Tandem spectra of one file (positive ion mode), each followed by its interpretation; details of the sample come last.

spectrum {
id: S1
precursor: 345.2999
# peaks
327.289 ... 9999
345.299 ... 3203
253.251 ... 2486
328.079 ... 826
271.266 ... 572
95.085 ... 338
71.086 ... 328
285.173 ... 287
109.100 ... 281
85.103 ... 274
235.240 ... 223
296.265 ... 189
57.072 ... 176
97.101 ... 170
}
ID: A weak lead: MG 17:0, C20H40O4, [M+H]+. Estimated probability 0.62. Elutes at 3.1 min.
Peak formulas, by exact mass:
- 345.299 C20H41O4+ precursor
- 327.289 C20H39O3+ (loss of H2O)
- 253.251 C17H33O+ (loss of C3H8O3)

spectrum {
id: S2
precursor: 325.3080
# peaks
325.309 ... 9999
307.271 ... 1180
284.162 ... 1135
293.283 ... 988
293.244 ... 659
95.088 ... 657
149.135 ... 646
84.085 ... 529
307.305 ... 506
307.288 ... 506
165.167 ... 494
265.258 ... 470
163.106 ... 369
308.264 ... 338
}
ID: Ion formula probably C21H41O2+. A better scan would help confirm this. Elutes at 3.1 min.

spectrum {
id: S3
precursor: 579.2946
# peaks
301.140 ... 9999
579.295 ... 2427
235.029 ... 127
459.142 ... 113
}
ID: Ion formula probably C32H44NaO8+. A better scan would help confirm this. Estimated probability 0.87. Elutes at 3.2 min.
Peak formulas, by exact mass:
- 579.295 C32H44NaO8+ precursor
- 301.140 C16H22NaO4+

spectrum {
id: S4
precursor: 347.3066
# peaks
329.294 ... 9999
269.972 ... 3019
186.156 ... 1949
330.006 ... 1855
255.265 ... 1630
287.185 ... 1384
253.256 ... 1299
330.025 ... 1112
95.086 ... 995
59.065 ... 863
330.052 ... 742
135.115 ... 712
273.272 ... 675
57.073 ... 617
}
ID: Ion formula probably C20H44O2P+. A better scan would help confirm this. Elutes at 3.2 min.

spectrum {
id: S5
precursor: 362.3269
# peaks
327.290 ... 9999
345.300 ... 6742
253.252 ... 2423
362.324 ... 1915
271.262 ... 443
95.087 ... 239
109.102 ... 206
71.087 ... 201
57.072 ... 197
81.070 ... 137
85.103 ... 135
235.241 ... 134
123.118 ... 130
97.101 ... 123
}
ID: Likely the lipid MG 17:0 (C20H40O4, [M+NH4]+). Estimated probability 0.83. Elutes at 3.3 min.
Peak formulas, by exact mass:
- 362.324 C20H44NO4+ precursor
- 345.300 C20H41O4+ (loss of NH3)
- 327.290 C20H39O3+ (loss of H2O + NH3)
- 271.262 C17H35O2+ (loss of C3H9NO2)
- 253.252 C17H33O+

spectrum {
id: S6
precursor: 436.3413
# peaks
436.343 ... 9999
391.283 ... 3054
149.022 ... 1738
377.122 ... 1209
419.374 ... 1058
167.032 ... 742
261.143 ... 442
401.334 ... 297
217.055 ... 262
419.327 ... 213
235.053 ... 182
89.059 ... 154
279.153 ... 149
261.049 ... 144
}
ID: Ion formula probably C26H46NO4+. A better scan would help confirm this. Estimated probability 0.71. Elutes at 3.4 min.
Peak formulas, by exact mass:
- 436.343 C26H46NO4+ precursor
- 391.283 C24H39O4+ (loss of C2H7N)
- 149.022 C8H5O3+

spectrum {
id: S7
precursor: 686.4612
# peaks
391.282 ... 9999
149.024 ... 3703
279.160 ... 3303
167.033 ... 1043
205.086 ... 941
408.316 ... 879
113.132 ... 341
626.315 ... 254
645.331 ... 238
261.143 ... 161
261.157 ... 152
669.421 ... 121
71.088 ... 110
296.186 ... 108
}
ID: Ion formula probably C40H64NO8+. This ion alone may not settle the call. Estimated probability 0.74. Elutes at 3.4 min.
Peak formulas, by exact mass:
- 391.282 C24H39O4+
- 279.160 C16H23O4+
- 205.086 C12H13O3+
- 167.033 C8H7O4+
- 149.024 C8H5O3+

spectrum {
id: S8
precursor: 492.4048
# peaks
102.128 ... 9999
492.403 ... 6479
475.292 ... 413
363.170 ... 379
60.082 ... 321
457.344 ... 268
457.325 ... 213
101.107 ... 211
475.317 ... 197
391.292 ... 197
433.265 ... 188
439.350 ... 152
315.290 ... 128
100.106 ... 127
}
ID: Ion formula probably C30H54NO4+. A better scan would help confirm this. Estimated probability 0.74. Elutes at 3.4 min.
Peak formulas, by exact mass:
- 492.403 C30H54NO4+ precursor
- 102.128 C6H16N+

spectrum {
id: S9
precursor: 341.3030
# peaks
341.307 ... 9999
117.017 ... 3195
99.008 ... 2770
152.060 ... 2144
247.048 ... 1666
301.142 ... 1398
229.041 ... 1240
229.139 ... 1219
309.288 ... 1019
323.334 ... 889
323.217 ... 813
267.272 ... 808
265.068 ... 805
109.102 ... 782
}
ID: By mass alone: 109.102 C8H13+, 99.008 C4H3O3+. Elutes at 3.5 min.

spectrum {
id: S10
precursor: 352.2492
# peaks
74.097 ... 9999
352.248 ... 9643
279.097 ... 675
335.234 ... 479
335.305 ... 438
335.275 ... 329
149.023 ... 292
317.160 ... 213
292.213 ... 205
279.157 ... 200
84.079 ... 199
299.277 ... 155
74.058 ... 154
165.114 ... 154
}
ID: By mass alone: 74.097 C4H12N+. Candidate ion formulas, none certain: C20H34NO4+, score 0.70. Elutes at 3.5 min.

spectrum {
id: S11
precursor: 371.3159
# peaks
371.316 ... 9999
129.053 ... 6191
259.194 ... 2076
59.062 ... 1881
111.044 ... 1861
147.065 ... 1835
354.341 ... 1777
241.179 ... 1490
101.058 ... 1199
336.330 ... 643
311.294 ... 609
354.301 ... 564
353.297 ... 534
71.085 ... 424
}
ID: [M+H]+ of C22H42O4; best candidate, uncertain: Di(2-ethylhexyl) adipate, CCCCC(CC)COC(=O)CCCCC(=O)OCC(CC)CCCC. Likely class: Fatty Acyls. Estimated probability 0.55. Elutes at 3.5 min.
Peak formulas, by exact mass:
- 371.316 C22H43O4+ precursor
- 311.294 C20H39O2+ (loss of C2H4O2)
- 241.179 C14H25O3+
- 147.065 C6H11O4+
- 129.053 C6H9O3+
- 111.044 C6H7O2+
- 101.058 C5H9O2+
- 71.085 C5H11+
Ranked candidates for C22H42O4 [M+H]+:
- Di(2-ethylhexyl) adipate, CCCCC(CC)COC(=O)CCCCC(=O)OCC(CC)CCCC 0.55
- Dioctyl adipate, CCCCCCCCOC(=O)CCCCC(=O)OCCCCCCCC 0.12
- bis(6-methylheptyl) hexanedioate, CC(C)CCCCCOC(=O)CCCCC(=O)OCCCCCC(C)C 0.04
- not listed 0.29

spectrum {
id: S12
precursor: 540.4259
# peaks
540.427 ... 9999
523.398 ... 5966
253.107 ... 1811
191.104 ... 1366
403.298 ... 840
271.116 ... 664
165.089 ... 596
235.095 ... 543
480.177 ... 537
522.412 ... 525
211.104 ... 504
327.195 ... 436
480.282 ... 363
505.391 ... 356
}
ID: Ion formula probably C31H58NO6+. Estimated probability 0.69. Elutes at 3.5 min.
Peak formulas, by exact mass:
- 540.427 C31H58NO6+ precursor
- 523.398 C31H55O6+ (loss of NH3)
- 522.412 C31H56NO5+ (loss of H2O)
- 505.391 C31H53O5+ (loss of H2O + NH3)
- 271.116 C13H19O6+
- 253.107 C13H17O5+
- 235.095 C13H15O4+

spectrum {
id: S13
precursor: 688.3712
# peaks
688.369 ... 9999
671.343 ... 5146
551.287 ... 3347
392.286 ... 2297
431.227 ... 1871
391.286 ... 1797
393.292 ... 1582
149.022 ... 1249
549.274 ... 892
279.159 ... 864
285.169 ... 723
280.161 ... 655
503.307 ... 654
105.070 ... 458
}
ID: Neutral losses: NH3 to 671.343. By mass alone: 105.070 C8H9+. Elutes at 3.7 min.

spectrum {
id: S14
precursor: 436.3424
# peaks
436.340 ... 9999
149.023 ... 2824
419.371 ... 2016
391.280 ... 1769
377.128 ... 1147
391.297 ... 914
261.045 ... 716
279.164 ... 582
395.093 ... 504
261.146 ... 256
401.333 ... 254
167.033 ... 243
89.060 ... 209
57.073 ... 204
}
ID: The ion is C26H46NO4+. A better scan would help confirm this. Elutes at 3.7 min.

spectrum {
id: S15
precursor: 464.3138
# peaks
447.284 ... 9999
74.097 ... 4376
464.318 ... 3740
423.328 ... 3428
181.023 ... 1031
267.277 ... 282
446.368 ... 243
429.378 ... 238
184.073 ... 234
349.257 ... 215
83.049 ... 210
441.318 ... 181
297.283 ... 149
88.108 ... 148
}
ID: Neutral losses: NH3 to 447.284. By mass alone: 74.097 C4H12N+. Elutes at 3.7 min.

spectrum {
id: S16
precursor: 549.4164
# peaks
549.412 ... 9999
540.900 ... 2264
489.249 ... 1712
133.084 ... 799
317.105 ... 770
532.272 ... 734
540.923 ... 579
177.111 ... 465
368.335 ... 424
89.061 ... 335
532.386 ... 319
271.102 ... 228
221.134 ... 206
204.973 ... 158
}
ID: Neutral losses: NH3 to 532.386. Elutes at 3.7 min.

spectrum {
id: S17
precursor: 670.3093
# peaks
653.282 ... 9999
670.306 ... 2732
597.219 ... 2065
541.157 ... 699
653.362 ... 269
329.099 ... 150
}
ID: Neutral losses: NH3 to 653.282. Candidate ion formulas, none certain: C32H48NO14+, score 0.36; C38H44N3O8+, score 0.09. Elutes at 3.7 min.

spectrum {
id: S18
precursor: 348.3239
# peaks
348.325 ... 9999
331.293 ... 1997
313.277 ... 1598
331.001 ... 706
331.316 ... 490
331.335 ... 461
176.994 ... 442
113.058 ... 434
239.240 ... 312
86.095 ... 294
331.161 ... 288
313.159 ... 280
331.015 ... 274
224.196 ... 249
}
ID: By mass alone: 86.095 C5H12N+. Elutes at 3.8 min.

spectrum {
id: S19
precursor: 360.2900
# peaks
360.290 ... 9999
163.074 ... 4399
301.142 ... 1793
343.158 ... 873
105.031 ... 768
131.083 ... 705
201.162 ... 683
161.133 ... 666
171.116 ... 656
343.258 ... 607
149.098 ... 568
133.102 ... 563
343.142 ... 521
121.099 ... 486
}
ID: Ion formula probably C23H38NO2+. Estimated probability 0.80. Elutes at 3.8 min.
Peak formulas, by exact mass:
- 360.290 C23H38NO2+ precursor
- 201.162 C15H21+
- 171.116 C13H15+
- 163.074 C10H11O2+
- 161.133 C12H17+
- 133.102 C10H13+

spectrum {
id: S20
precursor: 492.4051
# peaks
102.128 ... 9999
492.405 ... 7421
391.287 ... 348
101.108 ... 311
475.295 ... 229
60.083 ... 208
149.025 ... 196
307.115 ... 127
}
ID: Ion formula probably C30H54NO4+. Estimated probability 0.81. Elutes at 3.8 min.

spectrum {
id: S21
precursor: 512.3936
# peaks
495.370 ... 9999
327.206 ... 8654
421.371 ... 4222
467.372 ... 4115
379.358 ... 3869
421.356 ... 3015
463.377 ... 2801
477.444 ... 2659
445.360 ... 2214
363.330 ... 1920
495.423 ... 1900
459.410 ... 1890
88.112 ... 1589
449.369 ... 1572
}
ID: The ion is C29H54NO6+. A better scan would help confirm this. Elutes at 3.8 min.

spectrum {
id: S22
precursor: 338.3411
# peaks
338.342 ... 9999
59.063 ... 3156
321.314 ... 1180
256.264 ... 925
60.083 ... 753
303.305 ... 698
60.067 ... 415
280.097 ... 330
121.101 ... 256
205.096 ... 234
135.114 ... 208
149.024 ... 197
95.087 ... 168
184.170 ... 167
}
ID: The ion is C22H44NO+. Elutes at 3.9 min.

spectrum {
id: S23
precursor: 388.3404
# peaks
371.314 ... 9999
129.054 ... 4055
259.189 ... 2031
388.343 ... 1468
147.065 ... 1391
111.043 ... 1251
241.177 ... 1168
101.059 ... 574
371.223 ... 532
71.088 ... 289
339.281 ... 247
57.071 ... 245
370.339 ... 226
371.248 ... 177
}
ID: [M+NH4]+ of C22H42O4, probably Di(2-ethylhexyl) adipate, CCCCC(CC)COC(=O)CCCCC(=O)OCC(CC)CCCC. Likely class: Fatty Acyls. Estimated probability 0.85. Elutes at 4.0 min.
Peak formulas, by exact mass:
- 388.343 C22H46NO4+ precursor
- 371.314 C22H43O4+ (loss of NH3)
- 259.189 C14H27O4+ (*OC(=O)CCCCC(=O)OCC(CC)CCCC)
- 147.065 C6H11O4+
- 129.054 C6H9O3+
- 111.043 C6H7O2+
- 101.059 C5H9O2+
Ranked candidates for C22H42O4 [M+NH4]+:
- Di(2-ethylhexyl) adipate, CCCCC(CC)COC(=O)CCCCC(=O)OCC(CC)CCCC 0.85
- Dioctyl adipate, CCCCCCCCOC(=O)CCCCC(=O)OCCCCCCCC 0.07
- not listed 0.08

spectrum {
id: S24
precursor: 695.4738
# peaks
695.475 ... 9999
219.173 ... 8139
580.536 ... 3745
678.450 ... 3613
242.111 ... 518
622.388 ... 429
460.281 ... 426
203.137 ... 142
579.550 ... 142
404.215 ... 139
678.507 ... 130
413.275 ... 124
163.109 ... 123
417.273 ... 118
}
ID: Ion formula probably C40H63N4O6+. Estimated probability 0.67. Elutes at 4.0 min.
Peak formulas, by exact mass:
- 695.475 C40H63N4O6+ precursor
- 678.450 C40H60N3O6+ (loss of NH3)
- 622.388 C36H52N3O6+ (loss of C4H11N)
- 242.111 C10H16N3O4+

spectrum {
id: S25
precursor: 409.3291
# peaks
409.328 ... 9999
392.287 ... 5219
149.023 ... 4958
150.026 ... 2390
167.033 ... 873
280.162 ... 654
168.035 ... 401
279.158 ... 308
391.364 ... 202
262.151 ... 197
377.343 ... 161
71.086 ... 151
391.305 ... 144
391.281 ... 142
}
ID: Ion formula probably C23H46NaO4+. This ion alone may not settle the call. Elutes at 4.0 min.

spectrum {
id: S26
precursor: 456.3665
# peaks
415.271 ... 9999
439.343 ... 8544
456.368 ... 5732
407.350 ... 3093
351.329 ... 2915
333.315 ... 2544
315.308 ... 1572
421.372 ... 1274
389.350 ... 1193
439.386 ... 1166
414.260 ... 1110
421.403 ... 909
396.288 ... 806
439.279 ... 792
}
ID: Ion formula probably C26H50NO5+. A better scan would help confirm this. Elutes at 4.0 min.

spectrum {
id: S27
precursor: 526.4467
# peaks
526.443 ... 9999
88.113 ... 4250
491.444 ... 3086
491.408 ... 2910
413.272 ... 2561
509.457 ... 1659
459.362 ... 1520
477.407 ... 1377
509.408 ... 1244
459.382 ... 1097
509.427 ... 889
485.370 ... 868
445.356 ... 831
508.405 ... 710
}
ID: Ion formula probably C31H60NO5+. Elutes at 4.0 min.

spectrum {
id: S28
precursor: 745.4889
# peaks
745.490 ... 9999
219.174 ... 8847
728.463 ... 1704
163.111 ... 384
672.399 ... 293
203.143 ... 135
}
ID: [M+NH4]+ of C44H61N3O6; best candidate, uncertain: CC(C)(C)c1cc(Cn2c(=O)n(Cc3cc(C(C)(C)C)c(O)c(C(C)(C)C)c3)c(=O)n(Cc3cc(C(C)(C)C)c(O)c(C(C)(C)C)c3)c2=O)ccc1O. Estimated probability 0.67. Elutes at 4.2 min.
Peak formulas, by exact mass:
- 745.490 C44H65N4O6+ precursor
- 728.463 C44H62N3O6+ (loss of NH3)
- 219.174 C15H23O+
- 163.111 C11H15O+
Ranked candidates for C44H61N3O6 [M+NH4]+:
- CC(C)(C)c1cc(Cn2c(=O)n(Cc3cc(C(C)(C)C)c(O)c(C(C)(C)C)c3)c(=O)n(Cc3cc(C(C)(C)C)c(O)c(C(C)(C)C)c3)c2=O)ccc1O 0.67
- not listed 0.33

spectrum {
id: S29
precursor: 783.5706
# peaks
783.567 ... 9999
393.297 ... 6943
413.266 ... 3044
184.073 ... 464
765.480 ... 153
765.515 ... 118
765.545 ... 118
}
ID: C46H80NaO8+; most likely C46H80O8 as [M+Na]+. No structure assigned. Estimated probability 0.83. Elutes at 4.2 min.

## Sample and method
Sample origin: Mus musculus
Study design: Tibialis anterior muscle from wild type mice and mdx/mTR mice, a model of muscular dystrophy, was profiled by metabolomics and shotgun lipidomics. The two genotype groups (6 mice each) are compared.
Health: muscular dystrophy model
Material: tibialis anterior skeletal muscle
Genotype: mdx/mTR mutant
Method: positive mode
Project: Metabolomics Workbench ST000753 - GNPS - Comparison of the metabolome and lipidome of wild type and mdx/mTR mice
